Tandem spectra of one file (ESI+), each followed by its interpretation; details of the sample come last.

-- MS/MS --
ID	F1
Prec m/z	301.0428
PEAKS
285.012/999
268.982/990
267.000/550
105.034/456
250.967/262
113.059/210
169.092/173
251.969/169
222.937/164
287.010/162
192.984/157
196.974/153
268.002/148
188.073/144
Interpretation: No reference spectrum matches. No confident formula. Eluted at 245 s.

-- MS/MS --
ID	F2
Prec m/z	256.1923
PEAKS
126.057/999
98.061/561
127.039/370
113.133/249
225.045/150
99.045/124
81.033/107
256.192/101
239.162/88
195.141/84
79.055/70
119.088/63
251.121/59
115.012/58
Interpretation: Likely formula C14H25NO3 ([M+H]+, ion C14H26NO3+). Eluted at 243 s.
Assigned peaks: 79.055 C6H7+ (C8H19NO3 lost) | 81.033 C5H5O+ (C9H21NO2 lost) | 98.061 C5H8NO+ (C9H18O2 lost) | 99.045 C5H7O2+ (C9H19NO lost) | 113.133 C8H17+ (C6H9NO3 lost) | 127.039 C6H7O3+ (C8H19N lost) | 256.192 precursor

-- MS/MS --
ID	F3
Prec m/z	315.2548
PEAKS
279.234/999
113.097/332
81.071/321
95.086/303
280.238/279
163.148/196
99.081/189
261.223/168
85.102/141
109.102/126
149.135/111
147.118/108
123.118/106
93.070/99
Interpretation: Likely formula C18H34O4 ([M+H]+, ion C18H35O4+). Class: Fatty Acyls. Eluted at 249 s.
Assigned peaks: 81.071 C6H9+ | 85.102 C6H13+ | 93.070 C7H9+ | 95.086 C7H11+ | 99.081 C6H11O+ | 109.102 C8H13+ | 113.097 C7H13O+ | 123.118 C9H15+ (C9H20O4 lost) | 147.118 C11H15+ (C7H20O4 lost) | 163.148 C12H19+ (C6H16O4 lost) | 261.223 C18H29O+ (3 H2O lost) | 279.234 C18H31O2+ (2 H2O lost)

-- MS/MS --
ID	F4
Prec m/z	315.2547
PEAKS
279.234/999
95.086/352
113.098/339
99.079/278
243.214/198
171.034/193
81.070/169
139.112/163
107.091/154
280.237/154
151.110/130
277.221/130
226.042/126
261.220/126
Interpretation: Ion formula probably C18H35O4+. Eluted at 251 s.

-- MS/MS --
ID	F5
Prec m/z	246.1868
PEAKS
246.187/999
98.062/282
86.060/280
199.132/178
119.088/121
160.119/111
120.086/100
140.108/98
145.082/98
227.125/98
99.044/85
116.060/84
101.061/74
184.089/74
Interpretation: Ion formula probably C16H24NO+. This scan alone may not settle the call. Eluted at 245 s.

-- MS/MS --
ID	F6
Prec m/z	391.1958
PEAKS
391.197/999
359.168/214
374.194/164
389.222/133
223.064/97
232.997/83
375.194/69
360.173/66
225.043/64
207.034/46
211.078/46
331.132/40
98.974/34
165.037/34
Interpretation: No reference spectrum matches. No confident formula. Precursor loses CH4O to 359.168. Eluted at 244 s.

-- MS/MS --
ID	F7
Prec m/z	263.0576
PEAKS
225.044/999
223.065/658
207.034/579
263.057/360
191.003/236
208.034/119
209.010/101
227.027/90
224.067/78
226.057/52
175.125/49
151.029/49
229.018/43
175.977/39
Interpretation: Likely siloxane background ion. Eluted at 243 s.

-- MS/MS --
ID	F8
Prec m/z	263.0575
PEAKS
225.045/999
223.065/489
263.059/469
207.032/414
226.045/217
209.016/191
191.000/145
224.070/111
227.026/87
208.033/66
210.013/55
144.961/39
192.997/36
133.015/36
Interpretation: Likely siloxane background ion. Eluted at 246 s.

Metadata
Organism or sample type: Eggerthella lenta
Mass spectrometer: maXis
Preparation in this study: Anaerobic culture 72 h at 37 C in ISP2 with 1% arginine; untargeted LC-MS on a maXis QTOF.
Method: maXis
Time: 72 h
Medium: ISP2 with 1% arginine
Strain: DSM2243DSMZ
Setting: anaerobic, 37 C
Project: UCSF E lenta cultures of 30 isolates
